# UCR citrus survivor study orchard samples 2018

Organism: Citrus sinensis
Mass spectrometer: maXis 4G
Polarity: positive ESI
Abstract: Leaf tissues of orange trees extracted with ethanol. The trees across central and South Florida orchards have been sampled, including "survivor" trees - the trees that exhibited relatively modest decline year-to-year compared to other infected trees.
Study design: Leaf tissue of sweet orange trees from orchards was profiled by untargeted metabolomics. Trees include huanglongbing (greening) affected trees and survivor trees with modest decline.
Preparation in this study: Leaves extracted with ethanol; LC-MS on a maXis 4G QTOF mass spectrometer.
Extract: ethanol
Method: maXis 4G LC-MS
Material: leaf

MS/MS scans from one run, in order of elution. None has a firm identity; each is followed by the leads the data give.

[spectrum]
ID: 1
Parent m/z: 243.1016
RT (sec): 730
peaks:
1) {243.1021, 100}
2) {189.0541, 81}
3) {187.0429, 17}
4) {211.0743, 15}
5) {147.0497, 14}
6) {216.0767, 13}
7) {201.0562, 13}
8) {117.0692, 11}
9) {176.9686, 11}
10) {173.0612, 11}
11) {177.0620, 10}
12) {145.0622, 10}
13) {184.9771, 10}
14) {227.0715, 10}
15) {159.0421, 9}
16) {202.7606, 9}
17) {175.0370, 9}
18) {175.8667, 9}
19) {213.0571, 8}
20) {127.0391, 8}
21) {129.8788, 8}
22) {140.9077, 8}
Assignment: Composition C15H15O3+; not identified further.

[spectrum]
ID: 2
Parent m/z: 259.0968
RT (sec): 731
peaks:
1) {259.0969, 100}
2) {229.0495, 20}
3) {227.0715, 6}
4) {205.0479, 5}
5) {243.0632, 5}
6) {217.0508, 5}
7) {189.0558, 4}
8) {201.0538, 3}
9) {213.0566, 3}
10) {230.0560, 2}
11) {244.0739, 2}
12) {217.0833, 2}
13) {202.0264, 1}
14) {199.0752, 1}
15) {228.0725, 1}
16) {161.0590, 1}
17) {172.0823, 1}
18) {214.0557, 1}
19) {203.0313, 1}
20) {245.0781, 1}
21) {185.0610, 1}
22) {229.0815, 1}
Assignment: Composition C15H15O4+; not identified further. May be an in-source fragment.

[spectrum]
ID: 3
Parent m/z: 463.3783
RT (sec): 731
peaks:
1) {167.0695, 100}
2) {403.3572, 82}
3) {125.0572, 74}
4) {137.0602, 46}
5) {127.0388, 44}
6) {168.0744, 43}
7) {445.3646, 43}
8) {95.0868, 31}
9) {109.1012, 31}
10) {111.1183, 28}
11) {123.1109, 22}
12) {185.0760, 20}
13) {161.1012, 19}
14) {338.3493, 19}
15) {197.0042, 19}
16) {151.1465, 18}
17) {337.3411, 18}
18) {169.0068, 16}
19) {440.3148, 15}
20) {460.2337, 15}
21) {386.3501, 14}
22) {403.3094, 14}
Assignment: Composition C29H51O4+; not identified further.

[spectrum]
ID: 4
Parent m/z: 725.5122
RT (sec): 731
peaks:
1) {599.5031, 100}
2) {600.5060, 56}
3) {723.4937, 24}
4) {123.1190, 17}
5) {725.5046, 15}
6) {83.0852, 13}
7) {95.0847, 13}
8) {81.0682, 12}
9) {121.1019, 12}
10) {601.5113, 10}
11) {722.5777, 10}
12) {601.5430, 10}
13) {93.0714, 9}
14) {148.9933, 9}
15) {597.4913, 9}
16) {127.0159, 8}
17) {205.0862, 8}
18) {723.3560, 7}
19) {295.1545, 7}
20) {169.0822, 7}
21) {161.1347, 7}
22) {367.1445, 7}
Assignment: C41H74O8P+; most likely C41H73O8P as [M+H]+. No structure assigned. Confidence 0.82.
Assigned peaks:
725.5046 C41H74O8P+ (precursor)
599.5031 C39H67O4+
367.1445 C22H24O3P+
205.0862 C12H13O3+
127.0159 C2H8O4P+
121.1019 C9H13+
95.0847 C7H11+
83.0852 C6H11+
Possible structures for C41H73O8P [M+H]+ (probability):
CCCCCC=CCC=CCCCCCCCC(=O)OCC(COP(=O)(O)OCC)OC(=O)CCCCCCCC=CCC=CCCCCC, p=19%
CCC=CCC=CCC=CCCCCCC(=O)OC(COC(=O)CCCCCCCCCC=CCCCCCCCC)COP(=O)(O)OCC, p=12%
CCCC=CCC=CCCCCCCCC(=O)OCC(COP(=O)(O)OCC)OC(=O)CCCCCCCCCC=CCC=CCCCCC, p=7%
CCCCC=CCCCCCCCC(=O)OCC(COP(=O)(O)OCC)OC(=O)CCCCCCCCC=CCC=CCC=CCCCCC, p=6%
CCC=CCC=CCC=CCCCCCCCCCC(=O)OC(COC(=O)CCCCCCCC=CCCCCCC)COP(=O)(O)OCC, p=5%
not listed, p=51%

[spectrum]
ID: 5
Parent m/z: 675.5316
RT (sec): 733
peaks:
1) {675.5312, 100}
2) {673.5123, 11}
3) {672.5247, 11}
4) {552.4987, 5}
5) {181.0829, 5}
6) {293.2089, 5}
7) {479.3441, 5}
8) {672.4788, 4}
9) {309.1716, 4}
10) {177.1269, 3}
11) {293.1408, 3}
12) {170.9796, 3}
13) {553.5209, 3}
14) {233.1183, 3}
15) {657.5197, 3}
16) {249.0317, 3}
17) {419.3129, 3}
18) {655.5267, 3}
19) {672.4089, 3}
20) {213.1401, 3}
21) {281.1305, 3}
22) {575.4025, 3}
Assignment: Neutral losses: H2O to 657.5197.

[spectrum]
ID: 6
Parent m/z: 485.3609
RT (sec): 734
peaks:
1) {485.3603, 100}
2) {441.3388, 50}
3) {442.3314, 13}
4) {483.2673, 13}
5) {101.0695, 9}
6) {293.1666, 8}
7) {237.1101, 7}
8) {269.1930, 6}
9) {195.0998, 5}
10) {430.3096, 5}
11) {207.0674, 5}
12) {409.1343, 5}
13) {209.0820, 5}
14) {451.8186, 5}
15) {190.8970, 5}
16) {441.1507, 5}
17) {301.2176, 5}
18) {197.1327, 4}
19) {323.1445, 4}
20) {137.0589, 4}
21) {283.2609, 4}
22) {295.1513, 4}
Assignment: Tentative composition C29H50NaO4+. Another ion of the same compound would help confirm this.

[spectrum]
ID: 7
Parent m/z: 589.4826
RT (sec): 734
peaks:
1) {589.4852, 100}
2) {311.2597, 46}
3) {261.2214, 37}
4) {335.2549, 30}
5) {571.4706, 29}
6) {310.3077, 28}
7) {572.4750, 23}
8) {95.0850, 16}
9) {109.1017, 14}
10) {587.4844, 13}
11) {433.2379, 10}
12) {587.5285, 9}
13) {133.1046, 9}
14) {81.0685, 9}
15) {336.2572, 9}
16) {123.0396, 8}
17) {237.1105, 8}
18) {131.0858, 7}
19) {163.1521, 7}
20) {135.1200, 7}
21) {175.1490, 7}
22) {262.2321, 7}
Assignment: Neutral losses: H2O to 571.4706. Small ions: 131.0858 C10H11+, 95.0850 C7H11+.

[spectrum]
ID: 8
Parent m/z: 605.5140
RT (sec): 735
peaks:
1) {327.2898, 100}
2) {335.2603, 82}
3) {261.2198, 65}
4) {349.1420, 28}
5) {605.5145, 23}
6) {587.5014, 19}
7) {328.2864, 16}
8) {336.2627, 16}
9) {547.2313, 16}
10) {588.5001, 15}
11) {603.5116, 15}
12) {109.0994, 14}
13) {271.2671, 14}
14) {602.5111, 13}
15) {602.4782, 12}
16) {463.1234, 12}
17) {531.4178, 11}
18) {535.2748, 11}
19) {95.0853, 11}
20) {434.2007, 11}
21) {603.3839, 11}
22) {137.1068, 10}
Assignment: C38H69O5+; most likely C38H68O5 as [M+H]+. No structure assigned.

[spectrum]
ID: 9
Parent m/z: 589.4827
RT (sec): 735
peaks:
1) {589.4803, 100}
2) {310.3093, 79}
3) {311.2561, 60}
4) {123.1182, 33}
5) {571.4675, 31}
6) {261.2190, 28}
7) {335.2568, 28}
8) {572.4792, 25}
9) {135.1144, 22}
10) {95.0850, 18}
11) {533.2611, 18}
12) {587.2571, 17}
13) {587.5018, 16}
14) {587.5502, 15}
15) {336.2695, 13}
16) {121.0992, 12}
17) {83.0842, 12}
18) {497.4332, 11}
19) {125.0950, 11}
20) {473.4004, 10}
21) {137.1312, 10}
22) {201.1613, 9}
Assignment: Tentative composition C37H65O5+.

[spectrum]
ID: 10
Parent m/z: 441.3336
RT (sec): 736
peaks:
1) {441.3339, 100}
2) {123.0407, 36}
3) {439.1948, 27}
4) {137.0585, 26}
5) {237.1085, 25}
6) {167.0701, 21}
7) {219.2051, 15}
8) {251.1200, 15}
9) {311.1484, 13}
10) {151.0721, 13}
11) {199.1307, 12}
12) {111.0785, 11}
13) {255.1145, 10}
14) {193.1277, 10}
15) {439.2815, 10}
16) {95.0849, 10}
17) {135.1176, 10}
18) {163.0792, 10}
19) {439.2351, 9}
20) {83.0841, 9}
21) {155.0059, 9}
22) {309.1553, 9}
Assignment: Tentative composition C27H46NaO3+. Another ion of the same compound would help confirm this.

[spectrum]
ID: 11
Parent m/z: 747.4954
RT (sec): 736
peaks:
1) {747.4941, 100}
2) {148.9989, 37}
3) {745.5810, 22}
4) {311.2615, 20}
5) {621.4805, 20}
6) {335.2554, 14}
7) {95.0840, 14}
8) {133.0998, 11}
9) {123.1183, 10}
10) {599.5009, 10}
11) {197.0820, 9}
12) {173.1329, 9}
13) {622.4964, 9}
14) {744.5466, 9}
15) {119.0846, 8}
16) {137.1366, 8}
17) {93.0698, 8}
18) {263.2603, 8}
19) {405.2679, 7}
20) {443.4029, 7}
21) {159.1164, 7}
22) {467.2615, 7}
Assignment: Tentative composition C43H72O8P+.

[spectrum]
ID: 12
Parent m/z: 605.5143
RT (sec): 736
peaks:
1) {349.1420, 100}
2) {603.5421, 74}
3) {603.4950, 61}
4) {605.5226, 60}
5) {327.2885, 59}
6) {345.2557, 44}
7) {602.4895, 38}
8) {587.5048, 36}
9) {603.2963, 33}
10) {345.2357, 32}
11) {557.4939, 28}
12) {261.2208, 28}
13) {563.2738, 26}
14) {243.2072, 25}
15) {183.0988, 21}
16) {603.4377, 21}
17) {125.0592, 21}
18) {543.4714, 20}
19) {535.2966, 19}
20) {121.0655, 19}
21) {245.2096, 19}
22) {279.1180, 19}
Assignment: Small ions: 125.0592 C7H9O2+.

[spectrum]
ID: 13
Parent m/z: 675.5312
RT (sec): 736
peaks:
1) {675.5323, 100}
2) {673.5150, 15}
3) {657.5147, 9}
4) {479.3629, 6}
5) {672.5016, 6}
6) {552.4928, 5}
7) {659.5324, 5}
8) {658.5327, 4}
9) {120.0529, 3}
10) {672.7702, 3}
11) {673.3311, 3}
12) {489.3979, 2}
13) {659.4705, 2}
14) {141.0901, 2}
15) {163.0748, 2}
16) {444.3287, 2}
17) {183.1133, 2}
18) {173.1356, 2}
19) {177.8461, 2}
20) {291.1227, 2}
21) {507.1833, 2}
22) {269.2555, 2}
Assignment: Tentative composition C40H71N2O6+.

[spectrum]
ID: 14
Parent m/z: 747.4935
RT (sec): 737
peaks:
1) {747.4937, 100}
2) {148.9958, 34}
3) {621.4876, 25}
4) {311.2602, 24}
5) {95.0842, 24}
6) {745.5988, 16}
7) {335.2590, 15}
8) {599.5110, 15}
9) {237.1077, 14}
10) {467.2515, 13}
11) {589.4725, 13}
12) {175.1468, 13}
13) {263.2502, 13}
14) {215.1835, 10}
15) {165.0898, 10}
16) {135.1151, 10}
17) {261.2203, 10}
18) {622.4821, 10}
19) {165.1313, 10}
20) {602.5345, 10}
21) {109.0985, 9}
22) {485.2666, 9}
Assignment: Tentative composition C41H73NaO8P+. This scan alone may not settle the call.

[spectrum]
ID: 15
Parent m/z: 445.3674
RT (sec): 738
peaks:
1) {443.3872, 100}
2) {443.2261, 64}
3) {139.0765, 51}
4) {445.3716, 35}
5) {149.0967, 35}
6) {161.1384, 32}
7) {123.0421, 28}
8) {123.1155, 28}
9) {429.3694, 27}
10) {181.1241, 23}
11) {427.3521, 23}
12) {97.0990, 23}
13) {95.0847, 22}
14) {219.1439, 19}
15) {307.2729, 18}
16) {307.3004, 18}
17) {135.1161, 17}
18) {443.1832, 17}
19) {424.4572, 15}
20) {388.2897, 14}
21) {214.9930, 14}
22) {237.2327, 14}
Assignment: Tentative composition C29H49O3+. Much of the strong signal is not assigned to this ion.

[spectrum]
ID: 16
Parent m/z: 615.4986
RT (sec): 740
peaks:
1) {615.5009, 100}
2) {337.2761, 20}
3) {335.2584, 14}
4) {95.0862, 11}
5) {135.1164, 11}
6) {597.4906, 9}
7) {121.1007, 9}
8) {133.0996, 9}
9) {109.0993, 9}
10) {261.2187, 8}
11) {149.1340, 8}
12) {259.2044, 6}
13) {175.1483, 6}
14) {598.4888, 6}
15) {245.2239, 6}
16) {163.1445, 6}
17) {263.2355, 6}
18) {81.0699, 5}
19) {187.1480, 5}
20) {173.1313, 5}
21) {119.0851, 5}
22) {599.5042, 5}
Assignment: Small ions: 135.1164 C10H15+, 121.1007 C9H13+, 119.0851 C9H11+, 81.0699 C6H9+.

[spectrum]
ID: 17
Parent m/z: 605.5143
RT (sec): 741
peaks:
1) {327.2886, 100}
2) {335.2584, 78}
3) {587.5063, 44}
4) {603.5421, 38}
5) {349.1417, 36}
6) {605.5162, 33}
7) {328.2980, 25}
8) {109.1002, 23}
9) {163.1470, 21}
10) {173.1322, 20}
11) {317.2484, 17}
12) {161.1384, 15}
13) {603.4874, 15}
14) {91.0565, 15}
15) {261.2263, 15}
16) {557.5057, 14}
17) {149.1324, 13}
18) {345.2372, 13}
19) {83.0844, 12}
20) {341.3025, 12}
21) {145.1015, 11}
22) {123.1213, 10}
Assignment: C38H69O5+; most likely C38H68O5 as [M+H]+. No structure assigned.

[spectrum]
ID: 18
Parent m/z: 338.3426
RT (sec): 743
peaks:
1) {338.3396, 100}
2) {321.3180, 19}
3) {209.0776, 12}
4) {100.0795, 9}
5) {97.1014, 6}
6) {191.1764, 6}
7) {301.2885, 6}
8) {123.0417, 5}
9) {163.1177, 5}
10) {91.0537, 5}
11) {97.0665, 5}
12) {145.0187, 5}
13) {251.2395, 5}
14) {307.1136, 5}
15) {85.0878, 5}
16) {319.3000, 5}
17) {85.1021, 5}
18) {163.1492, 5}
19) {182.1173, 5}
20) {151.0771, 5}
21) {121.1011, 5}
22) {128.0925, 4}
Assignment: Composition C22H44NO+; not identified further. This scan alone may not settle the call.

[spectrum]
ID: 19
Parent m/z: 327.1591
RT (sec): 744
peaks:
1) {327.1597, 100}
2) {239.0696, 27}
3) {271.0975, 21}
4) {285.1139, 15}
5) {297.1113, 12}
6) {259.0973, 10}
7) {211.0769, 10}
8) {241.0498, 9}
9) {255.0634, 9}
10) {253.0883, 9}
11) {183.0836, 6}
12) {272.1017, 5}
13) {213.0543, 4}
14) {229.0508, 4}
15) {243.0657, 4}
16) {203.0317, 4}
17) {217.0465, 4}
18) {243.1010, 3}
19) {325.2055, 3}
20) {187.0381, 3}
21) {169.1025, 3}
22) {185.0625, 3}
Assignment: Composition C20H23O4+; not identified further. This scan alone may not settle the call.

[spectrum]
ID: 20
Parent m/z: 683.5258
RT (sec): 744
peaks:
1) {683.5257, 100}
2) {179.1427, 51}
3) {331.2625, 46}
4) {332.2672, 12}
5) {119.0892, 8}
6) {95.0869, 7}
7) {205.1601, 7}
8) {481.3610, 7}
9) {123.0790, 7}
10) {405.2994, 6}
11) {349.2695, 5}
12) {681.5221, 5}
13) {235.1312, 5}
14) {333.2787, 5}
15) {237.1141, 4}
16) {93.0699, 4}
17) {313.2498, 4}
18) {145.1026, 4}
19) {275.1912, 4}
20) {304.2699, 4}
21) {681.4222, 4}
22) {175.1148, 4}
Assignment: Tentative composition C43H71O6+. This scan alone may not settle the call. Confidence 0.82.
Assigned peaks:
405.2994 C25H41O4+
333.2787 C22H37O2+
331.2625 C22H35O2+
179.1427 C12H19O+
93.0699 C7H9+

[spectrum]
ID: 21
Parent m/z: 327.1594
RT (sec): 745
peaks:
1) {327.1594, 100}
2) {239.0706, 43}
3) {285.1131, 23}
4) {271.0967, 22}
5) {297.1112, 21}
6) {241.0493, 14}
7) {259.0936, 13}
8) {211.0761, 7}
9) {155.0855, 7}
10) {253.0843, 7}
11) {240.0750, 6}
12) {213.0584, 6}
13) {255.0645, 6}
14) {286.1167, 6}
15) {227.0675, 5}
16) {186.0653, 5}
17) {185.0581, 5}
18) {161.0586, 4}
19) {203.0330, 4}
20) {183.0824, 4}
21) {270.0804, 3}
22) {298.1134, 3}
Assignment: C20H23O4+; most likely C20H22O4 as [M+H]+. No structure assigned. This scan alone may not settle the call. Confidence 0.80.
Assigned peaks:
327.1594 C20H23O4+ (precursor)
297.1112 C18H17O4+ (loss of C2H6)
271.0967 C16H15O4+ (loss of C4H8)
255.0645 C15H11O4+ (loss of C5H12)
241.0493 C14H9O4+ (loss of C6H14)
239.0706 C15H11O3+ (loss of C5H12O)
203.0330 C11H7O4+
161.0586 C10H9O2+
155.0855 C12H11+
Possible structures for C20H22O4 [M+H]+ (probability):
Dentatin, C=CC(C)(C)c1c2c(c(OC)c3ccc(=O)oc13)C=CC(C)(C)O2, p=30%
COc1cc(C=Cc2cc(O)c(CC=C(C)C)c(O)c2)ccc1O, p=13%
COc1cc(C=Cc2cc(O)cc(O)c2CC=C(C)C)ccc1O, p=7%
CC=CCc1c(C=Cc2ccc(O)c(OC)c2)cc(O)cc1OC, p=6%
COc1ccc(C=Cc2cc(O)c(CC=C(C)C)c(O)c2)cc1O, p=4%
not listed, p=40%

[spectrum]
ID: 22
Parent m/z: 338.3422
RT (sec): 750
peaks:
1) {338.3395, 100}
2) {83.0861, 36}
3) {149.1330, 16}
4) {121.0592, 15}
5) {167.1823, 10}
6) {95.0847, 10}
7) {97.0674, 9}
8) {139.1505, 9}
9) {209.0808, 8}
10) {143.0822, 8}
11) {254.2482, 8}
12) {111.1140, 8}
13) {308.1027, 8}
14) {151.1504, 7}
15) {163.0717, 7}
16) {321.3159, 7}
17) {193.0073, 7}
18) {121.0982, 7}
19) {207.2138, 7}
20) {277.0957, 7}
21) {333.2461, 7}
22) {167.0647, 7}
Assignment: Tentative composition C22H44NO+.
